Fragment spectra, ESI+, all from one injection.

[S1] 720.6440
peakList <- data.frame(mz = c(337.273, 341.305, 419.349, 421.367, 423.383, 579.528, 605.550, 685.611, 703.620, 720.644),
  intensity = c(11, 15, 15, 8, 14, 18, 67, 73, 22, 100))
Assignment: Ion formula probably C45H86NO5+. Retention time: 9.0 min.
Annotated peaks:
  720.644 C45H86NO5+ (precursor)
  703.620 C45H83O5+ (loss of NH3)
  685.611 C45H81O4+ (loss of H2O + NH3)
  605.550 C39H73O4+
  423.383 C27H51O3+
  421.367 C27H49O3+
  419.349 C27H47O3+
  341.305 C21H41O3+
  337.273 C21H37O3+

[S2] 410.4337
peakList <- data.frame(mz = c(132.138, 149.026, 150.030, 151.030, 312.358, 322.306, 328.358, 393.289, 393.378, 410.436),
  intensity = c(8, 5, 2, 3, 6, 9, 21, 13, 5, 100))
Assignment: The ion is C27H56NO+. Retention time: 8.8 min.

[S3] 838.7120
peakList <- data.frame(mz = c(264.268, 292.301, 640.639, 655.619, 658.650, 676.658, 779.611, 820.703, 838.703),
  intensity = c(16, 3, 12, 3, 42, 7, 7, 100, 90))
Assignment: Mass differences fit H2O to 820.703, C6H12O6 to 658.650. No confident formula. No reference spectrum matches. Retention time: 8.4 min.

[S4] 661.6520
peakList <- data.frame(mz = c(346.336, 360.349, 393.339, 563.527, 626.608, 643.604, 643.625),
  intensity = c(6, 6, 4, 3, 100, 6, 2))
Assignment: Likely inorganic or metal-containing ion. Retention time: 9.1 min.

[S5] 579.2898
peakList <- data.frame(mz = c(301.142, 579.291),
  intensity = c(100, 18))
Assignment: The ion is C32H44NaO8+. A better scan would help confirm this. Retention time: 9.1 min.

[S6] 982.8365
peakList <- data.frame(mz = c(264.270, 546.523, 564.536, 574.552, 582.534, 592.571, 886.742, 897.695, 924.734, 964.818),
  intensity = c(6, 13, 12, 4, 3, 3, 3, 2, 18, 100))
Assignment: Ion formula probably C58H112NO10+. A better scan would help confirm this. Retention time: 9.2 min.
Candidates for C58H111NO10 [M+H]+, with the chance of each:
  CCCCCCCCCCCCCC=CC(O)C(COC1OC(CO)C(O)C(O)C1OC(=O)CCCCCCCCCCCCCCC)NC(=O)C(O)CCCCCCCCCCCCCCCC 13%
  not listed 87%
Annotated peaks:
  964.818 C58H110NO9+ (loss of H2O)
  574.552 C38H72NO2+
  564.536 C36H70NO3+
  546.523 C36H68NO2+
  264.270 C18H34N+

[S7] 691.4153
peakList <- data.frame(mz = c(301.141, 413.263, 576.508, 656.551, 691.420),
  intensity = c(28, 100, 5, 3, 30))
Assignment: Ion formula probably C40H60NaO8+. A better scan would help confirm this. Retention time: 8.7 min.
Annotated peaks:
  691.420 C40H60NaO8+ (precursor)
  413.263 C24H38NaO4+

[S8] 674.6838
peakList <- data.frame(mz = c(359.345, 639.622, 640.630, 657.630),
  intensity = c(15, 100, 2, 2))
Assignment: Likely inorganic or metal-containing ion. Retention time: 9.3 min.

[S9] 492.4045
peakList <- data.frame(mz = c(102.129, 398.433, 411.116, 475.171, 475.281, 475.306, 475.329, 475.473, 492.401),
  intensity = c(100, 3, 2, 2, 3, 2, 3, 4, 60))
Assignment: Ion formula probably C30H54NO4+. A better scan would help confirm this. Retention time: 9.0 min.

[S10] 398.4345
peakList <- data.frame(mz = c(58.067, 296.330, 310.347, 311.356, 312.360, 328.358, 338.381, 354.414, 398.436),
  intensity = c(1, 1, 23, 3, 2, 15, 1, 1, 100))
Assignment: The ion is C26H56NO+. A better scan would help confirm this. Retention time: 8.9 min.
Annotated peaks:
  398.436 C26H56NO+ (precursor)
  328.358 C21H46NO+ (loss of C5H10)
  312.360 C21H46N+ (loss of C5H10O)
  310.347 C21H44N+ (loss of C5H12O)

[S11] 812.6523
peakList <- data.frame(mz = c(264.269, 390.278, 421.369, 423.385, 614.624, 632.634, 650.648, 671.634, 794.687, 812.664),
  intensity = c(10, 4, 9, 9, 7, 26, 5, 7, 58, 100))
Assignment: The ion is C47H91NO7P+. Retention time: 8.8 min.
Annotated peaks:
  671.634 C45H83O3+
  632.634 C42H82NO2+
  614.624 C42H80NO+
  423.385 C27H51O3+
  421.369 C27H49O3+
  264.269 C18H34N+

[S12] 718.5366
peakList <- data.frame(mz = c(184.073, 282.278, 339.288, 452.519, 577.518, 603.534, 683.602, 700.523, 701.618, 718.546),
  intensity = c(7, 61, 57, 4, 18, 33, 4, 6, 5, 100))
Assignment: Mass differences fit C2H8NO4P to 577.518. Tentative formulas, best first: C39H77NO8P+, score 0.71; C46H72NO5+, score 0.25. If right, neutral C39H76NO8P, [M+H]+. If C39H77NO8P+: peaks explained: 700.523 C39H75NO7P+, 577.518 C37H69O4+, 452.519 C31H66N+, 339.288 C21H39O3+, 282.278 C18H36NO+, 184.073 C5H15NO4P+. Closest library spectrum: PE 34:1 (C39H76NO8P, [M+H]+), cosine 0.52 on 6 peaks; too weak to name it. Retention time: 8.9 min.

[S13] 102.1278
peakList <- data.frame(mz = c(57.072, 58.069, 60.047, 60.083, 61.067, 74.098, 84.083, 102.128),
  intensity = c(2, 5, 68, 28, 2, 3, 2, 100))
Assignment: Ion formula probably C6H16N+. Retention time: 8.7 min.

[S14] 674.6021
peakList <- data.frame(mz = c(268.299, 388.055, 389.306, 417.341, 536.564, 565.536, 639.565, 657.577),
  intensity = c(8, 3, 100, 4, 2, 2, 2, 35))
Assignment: C43H80NO4+; most likely C43H76O4 as [M+NH4]+. No structure assigned. Retention time: 8.8 min.
Annotated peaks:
  657.577 C43H77O4+ (loss of NH3)
  389.306 C25H41O3+
  268.299 C18H38N+

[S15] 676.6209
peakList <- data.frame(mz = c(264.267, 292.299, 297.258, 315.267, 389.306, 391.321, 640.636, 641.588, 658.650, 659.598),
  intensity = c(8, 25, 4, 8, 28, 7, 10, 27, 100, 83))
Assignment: The ion is C43H82NO4+. Retention time: 8.9 min.
Annotated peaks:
  659.598 C43H79O4+ (loss of NH3)
  641.588 C43H77O3+ (loss of H2O + NH3)
  391.321 C25H43O3+
  315.267 C22H35O+
  297.258 C22H33+
  292.299 C20H38N+
  264.267 C18H34N+

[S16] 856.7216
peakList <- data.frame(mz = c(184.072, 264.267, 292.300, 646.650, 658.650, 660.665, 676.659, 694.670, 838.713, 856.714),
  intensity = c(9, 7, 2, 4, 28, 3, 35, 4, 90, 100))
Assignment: A weak lead: HexCer 44:1;O3, C50H97NO9, [M+H]+. Retention time: 8.7 min.
Annotated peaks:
  856.714 C50H98NO9+ (precursor)
  838.713 C50H96NO8+ (loss of H2O)
  694.670 C44H88NO4+
  676.659 C44H86NO3+
  658.650 C44H84NO2+
  646.650 C43H84NO2+
  264.267 C18H34N+

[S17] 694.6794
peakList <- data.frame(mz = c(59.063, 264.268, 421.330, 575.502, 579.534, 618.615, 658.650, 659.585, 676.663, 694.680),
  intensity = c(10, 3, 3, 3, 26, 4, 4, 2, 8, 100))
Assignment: Likely inorganic or metal-containing ion. Retention time: 8.7 min.

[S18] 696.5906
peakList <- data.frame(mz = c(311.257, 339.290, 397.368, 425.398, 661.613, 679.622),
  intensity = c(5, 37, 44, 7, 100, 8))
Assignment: Ion formula probably C45H78NO4+. A better scan would help confirm this. Retention time: 9.3 min.

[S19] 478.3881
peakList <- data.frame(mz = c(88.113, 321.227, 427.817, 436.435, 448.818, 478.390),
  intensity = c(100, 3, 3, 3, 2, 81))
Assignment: Ion formula probably C29H52NO4+. A better scan would help confirm this. Retention time: 8.6 min.
Annotated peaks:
  478.390 C29H52NO4+ (precursor)
  88.113 C5H14N+

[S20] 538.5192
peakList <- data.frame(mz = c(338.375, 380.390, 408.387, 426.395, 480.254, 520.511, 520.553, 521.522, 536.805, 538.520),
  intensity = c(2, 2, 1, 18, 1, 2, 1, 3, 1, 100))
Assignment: Ion formula probably C34H68NO3+. Retention time: 8.7 min.
Annotated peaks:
  538.520 C34H68NO3+ (precursor)
  520.511 C34H66NO2+ (loss of H2O)
  426.395 C26H52NO3+
  380.390 C25H50NO+
  338.375 C23H48N+

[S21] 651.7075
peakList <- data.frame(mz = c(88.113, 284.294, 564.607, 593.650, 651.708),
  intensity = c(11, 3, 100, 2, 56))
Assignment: Likely inorganic or metal-containing ion. A better scan would help confirm this. Retention time: 9.3 min.

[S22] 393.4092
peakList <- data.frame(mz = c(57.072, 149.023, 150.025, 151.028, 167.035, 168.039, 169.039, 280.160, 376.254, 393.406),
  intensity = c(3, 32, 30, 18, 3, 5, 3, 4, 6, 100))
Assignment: Ion formula probably C27H53O+. This ion alone may not settle the call. Retention time: 8.7 min.

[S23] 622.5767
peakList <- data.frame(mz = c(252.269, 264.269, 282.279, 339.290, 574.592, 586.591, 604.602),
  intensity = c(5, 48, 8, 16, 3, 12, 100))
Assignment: The ion is C39H76NO4+. Much of the strong signal is not assigned to this ion. Retention time: 8.5 min.

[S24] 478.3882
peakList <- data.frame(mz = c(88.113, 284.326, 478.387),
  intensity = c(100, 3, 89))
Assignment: Ion formula probably C29H52NO4+. A better scan would help confirm this. Retention time: 9.1 min.
Annotated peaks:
  478.387 C29H52NO4+ (precursor)
  88.113 C5H14N+

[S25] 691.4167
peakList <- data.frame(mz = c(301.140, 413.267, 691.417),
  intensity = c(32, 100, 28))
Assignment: Ion formula probably C40H60NaO8+. A better scan would help confirm this. Retention time: 9.3 min.
Annotated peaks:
  691.417 C40H60NaO8+ (precursor)
  301.140 C16H22NaO4+

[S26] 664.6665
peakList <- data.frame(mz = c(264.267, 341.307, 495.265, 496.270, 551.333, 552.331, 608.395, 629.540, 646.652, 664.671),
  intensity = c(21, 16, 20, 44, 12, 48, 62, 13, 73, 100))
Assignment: C43H86NO3+; most likely C43H85NO3 as [M+H]+. No structure assigned. Retention time: 8.6 min.

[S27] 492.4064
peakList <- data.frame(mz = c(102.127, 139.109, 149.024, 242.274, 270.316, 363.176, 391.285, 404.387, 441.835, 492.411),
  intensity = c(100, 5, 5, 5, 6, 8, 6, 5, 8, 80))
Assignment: Ion formula probably C30H54NO4+. A better scan would help confirm this. Retention time: 8.7 min.
Annotated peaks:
  404.387 C27H50NO+ (loss of C3H4O3)
  391.285 C24H39O4+
  270.316 C18H40N+
  149.024 C8H5O3+

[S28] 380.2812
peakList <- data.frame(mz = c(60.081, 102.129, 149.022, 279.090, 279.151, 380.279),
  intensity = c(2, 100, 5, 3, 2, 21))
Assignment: By mass alone: 102.129 C6H16N+. Tentative formulas, best first: C22H38NO4+, score 0.40. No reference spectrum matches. Retention time: 8.6 min.

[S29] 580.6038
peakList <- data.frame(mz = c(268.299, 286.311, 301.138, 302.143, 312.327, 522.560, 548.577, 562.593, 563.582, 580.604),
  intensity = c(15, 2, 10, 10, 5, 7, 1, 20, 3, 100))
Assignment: C38H78NO2+; most likely C38H77NO2 as [M+H]+. No structure assigned. A better scan would help confirm this. Retention time: 8.5 min.
Candidates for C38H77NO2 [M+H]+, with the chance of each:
  N-[(2S,3R)-3-hydroxyoctadecan-2-yl]icosanamide, CCCCCCCCCCCCCCCCCCCC(=O)NC(C)C(O)CCCCCCCCCCCCCCC 26%
  N-(1-hydroxyoctadecan-2-yl)icosanamide, CCCCCCCCCCCCCCCCCCCC(=O)NC(CO)CCCCCCCCCCCCCCCC 9%
  not listed 65%
Annotated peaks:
  580.604 C38H78NO2+ (precursor)
  562.593 C38H76NO+ (loss of H2O)
  548.577 C37H74NO+ (loss of CH4O)
  522.560 C35H72NO+ (loss of C3H6O)
  312.327 C20H42NO+
  286.311 C18H40NO+
  268.299 C18H38N+

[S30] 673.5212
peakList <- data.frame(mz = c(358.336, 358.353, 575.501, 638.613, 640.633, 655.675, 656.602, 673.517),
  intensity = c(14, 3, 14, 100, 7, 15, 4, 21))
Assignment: Likely inorganic or metal-containing ion. A better scan would help confirm this. Retention time: 9.3 min.

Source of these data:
Organism or sample type: Mus musculus
Study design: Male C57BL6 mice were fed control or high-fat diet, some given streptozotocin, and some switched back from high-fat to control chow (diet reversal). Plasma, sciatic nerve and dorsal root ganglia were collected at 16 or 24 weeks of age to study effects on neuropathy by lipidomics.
This injection: material: dorsal root ganglia; time: 24 weeks of age; treatment: high-fat diet plus streptozotocin, diet reversed to control; strain: C57BL/6
Data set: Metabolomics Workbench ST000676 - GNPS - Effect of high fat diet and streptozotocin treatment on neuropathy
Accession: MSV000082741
